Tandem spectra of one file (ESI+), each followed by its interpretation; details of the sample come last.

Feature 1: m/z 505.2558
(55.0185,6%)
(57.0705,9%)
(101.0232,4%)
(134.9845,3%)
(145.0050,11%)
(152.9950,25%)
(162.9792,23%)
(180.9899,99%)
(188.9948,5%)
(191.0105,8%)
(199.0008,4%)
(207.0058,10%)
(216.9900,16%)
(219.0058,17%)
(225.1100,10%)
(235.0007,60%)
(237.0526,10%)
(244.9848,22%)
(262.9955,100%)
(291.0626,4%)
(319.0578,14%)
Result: Candidate ion formulas, none certain: C24H42O9P+ (score 0.71, explains 96%). If right, neutral C24H41O9P, [M+H]+. Assuming C24H42O9P+: assigned ions: 319.0578 C12H16O8P+, 262.9955 C8H8O8P+, 244.9848 C8H6O7P+, 237.0526 C8H14O6P+, 235.0007 C7H8O7P+, 219.0058 C7H8O6P+, 216.9900 C7H6O6P+, 207.0058 C6H8O6P+, 199.0008 C4H8O7P+, 191.0105 C6H8O5P+, 188.9948 C6H6O5P+, 180.9899 C4H6O6P+, 162.9792 C4H4O5P+, 152.9950 C3H6O5P+, 145.0050 C5H6O3P+, 57.0705 C4H9+, 55.0185 C3H3O+. Eluted at 390 s.

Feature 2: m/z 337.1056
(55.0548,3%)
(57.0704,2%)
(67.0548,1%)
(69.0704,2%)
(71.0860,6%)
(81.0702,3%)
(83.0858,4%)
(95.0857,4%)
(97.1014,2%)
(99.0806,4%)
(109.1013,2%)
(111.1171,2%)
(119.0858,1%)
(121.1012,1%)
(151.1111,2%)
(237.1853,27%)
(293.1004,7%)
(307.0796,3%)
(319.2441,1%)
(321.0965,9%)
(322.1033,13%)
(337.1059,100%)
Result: Tentative composition C18H18NaO5+. This scan alone may not settle the call. Eluted at 390 s.

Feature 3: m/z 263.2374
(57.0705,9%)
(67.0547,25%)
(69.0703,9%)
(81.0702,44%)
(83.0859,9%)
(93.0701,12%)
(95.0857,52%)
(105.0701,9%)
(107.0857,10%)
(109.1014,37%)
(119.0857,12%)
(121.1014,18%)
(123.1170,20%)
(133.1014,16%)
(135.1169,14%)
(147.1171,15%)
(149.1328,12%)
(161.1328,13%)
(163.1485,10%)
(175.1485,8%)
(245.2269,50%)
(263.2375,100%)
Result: Ion formula C18H31O+; adduct and structure open. Likely class: Fatty Acyls. Eluted at 391 s.
Peak formulas, by exact mass: 263.2375 = C18H31O+ (precursor); 245.2269 = C18H29+ (H2O lost); 175.1485 = C13H19+ (C5H12O lost); 163.1485 = C12H19+; 161.1328 = C12H17+; 149.1328 = C11H17+; 147.1171 = C11H15+; 135.1169 = C10H15+; 133.1014 = C10H13+; 123.1170 = C9H15+; 121.1014 = C9H13+; 119.0857 = C9H11+; 109.1014 = C8H13+; 107.0857 = C8H11+; 105.0701 = C8H9+; 95.0857 = C7H11+; 93.0701 = C7H9+; 83.0859 = C6H11+; 81.0702 = C6H9+; 69.0703 = C5H9+; 67.0547 = C5H7+; 57.0705 = C4H9+

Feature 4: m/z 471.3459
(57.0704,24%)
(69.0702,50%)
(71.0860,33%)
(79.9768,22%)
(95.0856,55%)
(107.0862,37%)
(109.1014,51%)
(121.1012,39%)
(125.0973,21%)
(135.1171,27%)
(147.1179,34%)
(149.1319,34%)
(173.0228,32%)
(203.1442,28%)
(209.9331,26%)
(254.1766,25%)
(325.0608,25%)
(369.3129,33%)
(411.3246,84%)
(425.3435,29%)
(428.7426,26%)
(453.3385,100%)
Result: Ion formula C30H47O4+; adduct and structure open. This scan alone may not settle the call. Eluted at 392 s.
Peak formulas, by exact mass: 453.3385 = C30H45O3+ (H2O lost); 425.3435 = C29H45O2+ (CH2O2 lost); 203.1442 = C14H19O+; 149.1319 = C11H17+; 147.1179 = C11H15+; 135.1171 = C10H15+; 121.1012 = C9H13+; 109.1014 = C8H13+; 107.0862 = C8H11+; 95.0856 = C7H11+; 71.0860 = C5H11+; 69.0702 = C5H9+; 57.0704 = C4H9+

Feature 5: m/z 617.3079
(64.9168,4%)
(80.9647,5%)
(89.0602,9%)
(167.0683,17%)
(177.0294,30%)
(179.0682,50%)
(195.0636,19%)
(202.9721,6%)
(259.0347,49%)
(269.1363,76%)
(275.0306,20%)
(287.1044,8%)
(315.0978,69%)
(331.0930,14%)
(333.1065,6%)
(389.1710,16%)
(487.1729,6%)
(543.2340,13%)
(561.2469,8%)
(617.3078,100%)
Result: Neutral losses: C4H8 to 561.2469. Fragments with one fitting formula: 89.0602 C4H9O2+. Eluted at 393 s.

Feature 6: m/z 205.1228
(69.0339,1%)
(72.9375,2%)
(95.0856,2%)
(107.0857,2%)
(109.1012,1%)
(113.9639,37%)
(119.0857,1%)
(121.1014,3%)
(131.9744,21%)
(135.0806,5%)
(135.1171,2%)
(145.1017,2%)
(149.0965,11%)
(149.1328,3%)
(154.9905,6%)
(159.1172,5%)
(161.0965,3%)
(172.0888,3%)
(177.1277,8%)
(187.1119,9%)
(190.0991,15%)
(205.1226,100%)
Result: Tentative composition C13H17O2+. This spectrum alone may not be enough to confirm it. Eluted at 393 s.

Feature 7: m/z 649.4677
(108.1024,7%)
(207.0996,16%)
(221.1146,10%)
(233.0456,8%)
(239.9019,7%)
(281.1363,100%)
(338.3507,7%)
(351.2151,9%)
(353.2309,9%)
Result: Ion C36H66NaO8+, likely [M+Na]+ of C36H66O8; structure open. Likely class: Fatty Acyls. Eluted at 394 s.
Possible structures for C36H66O8 [M+Na]+ (probability): CCCCCC=CCC(O)C(O)CCCCCCCC(=O)OOOC(=O)CCCCCCCC=CCC(O)CCCCCC (in silico) 10%; something else 90%
Peak formulas, by exact mass: 353.2309 = C18H34NaO5+; 351.2151 = C18H32NaO5+; 281.1363 = C13H22NaO5+; 221.1146 = C11H18NaO3+; 207.0996 = C10H16NaO3+

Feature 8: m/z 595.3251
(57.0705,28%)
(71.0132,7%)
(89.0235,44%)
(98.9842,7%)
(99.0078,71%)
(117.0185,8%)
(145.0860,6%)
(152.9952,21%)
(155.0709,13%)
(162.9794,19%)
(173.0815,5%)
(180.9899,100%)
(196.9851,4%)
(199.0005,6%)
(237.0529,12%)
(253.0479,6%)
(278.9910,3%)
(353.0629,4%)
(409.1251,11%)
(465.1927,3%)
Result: Tentative composition C28H52O11P+. Eluted at 394 s.
Peak formulas, by exact mass: 409.1251 = C16H26O10P+; 353.0629 = C12H18O10P+; 253.0479 = C8H14O7P+; 237.0529 = C8H14O6P+; 199.0005 = C4H8O7P+; 180.9899 = C4H6O6P+; 173.0815 = C8H13O4+; 162.9794 = C4H4O5P+; 155.0709 = C8H11O3+; 152.9952 = C3H6O5P+; 145.0860 = C7H13O3+; 117.0185 = C4H5O4+; 99.0078 = C4H3O3+; 98.9842 = H4O4P+; 89.0235 = C3H5O3+; 71.0132 = C3H3O2+; 57.0705 = C4H9+

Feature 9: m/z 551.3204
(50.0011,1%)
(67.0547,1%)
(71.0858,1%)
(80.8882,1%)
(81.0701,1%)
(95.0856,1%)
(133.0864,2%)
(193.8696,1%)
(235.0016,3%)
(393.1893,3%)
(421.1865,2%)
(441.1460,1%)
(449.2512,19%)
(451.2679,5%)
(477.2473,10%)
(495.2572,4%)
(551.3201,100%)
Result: Ion C28H48NaO9+, likely [M+Na]+ of C28H48O9; structure open. Another ion of the same compound would help confirm this. Eluted at 395 s.
Peak formulas, by exact mass: 551.3201 = C28H48NaO9+ (precursor); 495.2572 = C24H40NaO9+ (C4H8 lost); 477.2473 = C24H38NaO8+ (C4H10O lost); 451.2679 = C23H40NaO7+; 449.2512 = C23H38NaO7+; 393.1893 = C19H30NaO7+; 133.0864 = C6H13O3+; 95.0856 = C7H11+; 81.0701 = C6H9+; 71.0858 = C5H11+; 67.0547 = C5H7+

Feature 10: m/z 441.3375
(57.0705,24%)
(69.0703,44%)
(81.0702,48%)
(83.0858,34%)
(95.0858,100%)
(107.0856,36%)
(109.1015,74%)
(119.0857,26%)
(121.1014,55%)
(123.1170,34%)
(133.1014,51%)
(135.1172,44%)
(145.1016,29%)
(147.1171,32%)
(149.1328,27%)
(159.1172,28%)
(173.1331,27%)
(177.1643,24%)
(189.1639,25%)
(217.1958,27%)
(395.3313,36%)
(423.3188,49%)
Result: Ion formula C29H45O3+; adduct and structure open. This scan alone may not settle the call. Eluted at 396 s.
Peak formulas, by exact mass: 395.3313 = C28H43O+ (CH2O2 lost); 217.1958 = C16H25+; 189.1639 = C14H21+; 177.1643 = C13H21+; 173.1331 = C13H17+; 159.1172 = C12H15+; 149.1328 = C11H17+; 147.1171 = C11H15+; 145.1016 = C11H13+; 135.1172 = C10H15+; 133.1014 = C10H13+; 123.1170 = C9H15+; 121.1014 = C9H13+; 119.0857 = C9H11+; 109.1015 = C8H13+; 107.0856 = C8H11+; 95.0858 = C7H11+; 83.0858 = C6H11+; 81.0702 = C6H9+; 69.0703 = C5H9+; 57.0705 = C4H9+

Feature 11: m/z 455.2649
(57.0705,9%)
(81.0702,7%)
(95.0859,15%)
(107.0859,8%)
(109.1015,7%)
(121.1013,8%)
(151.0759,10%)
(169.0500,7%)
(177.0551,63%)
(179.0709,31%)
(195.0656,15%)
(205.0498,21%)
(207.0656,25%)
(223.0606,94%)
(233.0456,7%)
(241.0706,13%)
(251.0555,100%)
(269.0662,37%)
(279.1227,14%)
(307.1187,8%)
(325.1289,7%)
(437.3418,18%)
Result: Tentative composition C24H39O8+. Eluted at 397 s.
Peak formulas, by exact mass: 325.1289 = C16H21O7+; 279.1227 = C15H19O5+; 269.0662 = C12H13O7+; 241.0706 = C11H13O6+; 233.0456 = C12H9O5+; 223.0606 = C11H11O5+; 207.0656 = C11H11O4+; 205.0498 = C11H9O4+; 195.0656 = C10H11O4+; 179.0709 = C10H11O3+; 177.0551 = C10H9O3+; 169.0500 = C8H9O4+; 151.0759 = C9H11O2+; 121.1013 = C9H13+; 109.1015 = C8H13+; 107.0859 = C8H11+; 95.0859 = C7H11+; 81.0702 = C6H9+; 57.0705 = C4H9+

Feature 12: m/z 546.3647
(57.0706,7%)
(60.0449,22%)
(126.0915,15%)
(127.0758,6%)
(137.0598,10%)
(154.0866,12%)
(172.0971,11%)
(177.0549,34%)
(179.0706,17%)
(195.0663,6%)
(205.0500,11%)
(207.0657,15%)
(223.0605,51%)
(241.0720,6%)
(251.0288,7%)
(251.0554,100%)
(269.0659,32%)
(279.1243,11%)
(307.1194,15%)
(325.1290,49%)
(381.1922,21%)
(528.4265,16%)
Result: Tentative composition C28H52NO9+. Eluted at 397 s.
Peak formulas, by exact mass: 269.0659 = C12H13O7+; 251.0554 = C12H11O6+; 241.0720 = C11H13O6+; 223.0605 = C11H11O5+; 207.0657 = C11H11O4+; 205.0500 = C11H9O4+; 195.0663 = C10H11O4+; 179.0706 = C10H11O3+; 177.0549 = C10H9O3+; 172.0971 = C8H14NO3+; 154.0866 = C8H12NO2+; 137.0598 = C8H9O2+; 127.0758 = C7H11O2+; 57.0706 = C4H9+

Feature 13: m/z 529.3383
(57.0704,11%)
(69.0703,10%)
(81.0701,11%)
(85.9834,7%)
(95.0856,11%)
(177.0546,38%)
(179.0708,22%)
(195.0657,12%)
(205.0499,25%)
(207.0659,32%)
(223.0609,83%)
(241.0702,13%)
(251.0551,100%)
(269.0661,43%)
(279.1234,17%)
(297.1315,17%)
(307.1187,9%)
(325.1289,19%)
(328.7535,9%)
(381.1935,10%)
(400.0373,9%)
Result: Tentative composition C28H49O9+. Another ion of the same compound would help confirm this. Eluted at 398 s.
Peak formulas, by exact mass: 279.1234 = C15H19O5+; 269.0661 = C12H13O7+; 251.0551 = C12H11O6+; 241.0702 = C11H13O6+; 223.0609 = C11H11O5+; 207.0659 = C11H11O4+; 205.0499 = C11H9O4+; 195.0657 = C10H11O4+; 179.0708 = C10H11O3+; 177.0546 = C10H9O3+; 95.0856 = C7H11+; 81.0701 = C6H9+; 69.0703 = C5H9+; 57.0704 = C4H9+

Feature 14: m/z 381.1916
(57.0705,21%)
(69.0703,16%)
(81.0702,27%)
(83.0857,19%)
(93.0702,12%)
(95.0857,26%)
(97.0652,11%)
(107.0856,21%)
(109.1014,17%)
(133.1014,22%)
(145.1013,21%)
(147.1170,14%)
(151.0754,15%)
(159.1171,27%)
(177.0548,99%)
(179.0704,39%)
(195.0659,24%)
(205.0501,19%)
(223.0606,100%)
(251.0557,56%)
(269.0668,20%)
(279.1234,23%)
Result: Tentative composition C20H29O7+. Eluted at 398 s.
Peak formulas, by exact mass: 279.1234 = C15H19O5+; 269.0668 = C12H13O7+; 251.0557 = C12H11O6+; 223.0606 = C11H11O5+; 205.0501 = C11H9O4+; 195.0659 = C10H11O4+; 179.0704 = C10H11O3+; 177.0548 = C10H9O3+; 159.1171 = C12H15+; 151.0754 = C9H11O2+; 147.1170 = C11H15+; 145.1013 = C11H13+; 133.1014 = C10H13+; 109.1014 = C8H13+; 107.0856 = C8H11+; 97.0652 = C6H9O+; 95.0857 = C7H11+; 93.0702 = C7H9+; 83.0857 = C6H11+; 81.0702 = C6H9+; 69.0703 = C5H9+; 57.0705 = C4H9+

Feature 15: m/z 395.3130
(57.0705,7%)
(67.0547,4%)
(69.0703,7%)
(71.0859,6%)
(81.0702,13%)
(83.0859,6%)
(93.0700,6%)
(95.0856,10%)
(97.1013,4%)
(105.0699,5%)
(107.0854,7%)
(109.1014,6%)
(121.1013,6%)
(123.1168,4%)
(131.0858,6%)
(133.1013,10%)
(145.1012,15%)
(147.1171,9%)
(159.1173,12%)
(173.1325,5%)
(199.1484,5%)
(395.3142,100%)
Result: Fragments with one fitting formula: 173.1325 C13H17+, 159.1173 C12H15+, 147.1171 C11H15+, 145.1012 C11H13+, 133.1013 C10H13+, 131.0858 C10H11+, 123.1168 C9H15+, 121.1013 C9H13+, 109.1014 C8H13+, 107.0854 C8H11+, 105.0699 C8H9+, 97.1013 C7H13+, 95.0856 C7H11+, 93.0700 C7H9+, 83.0859 C6H11+, 81.0702 C6H9+, 71.0859 C5H11+, 69.0703 C5H9+, 67.0547 C5H7+, 57.0705 C4H9+. Eluted at 398 s.

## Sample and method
Source: Homo sapiens
Acquired on: Q Exactive
This injection: method: C18 reverse phase, positive ESI, Q Exactive; clinical group: Staphylococcus aureus device infection; material: feces swab; extract: ethanol-water (9:1); treatment: bacteriophage therapy with antibiotics; time: day 5
Title: Bacteriophage
Keywords: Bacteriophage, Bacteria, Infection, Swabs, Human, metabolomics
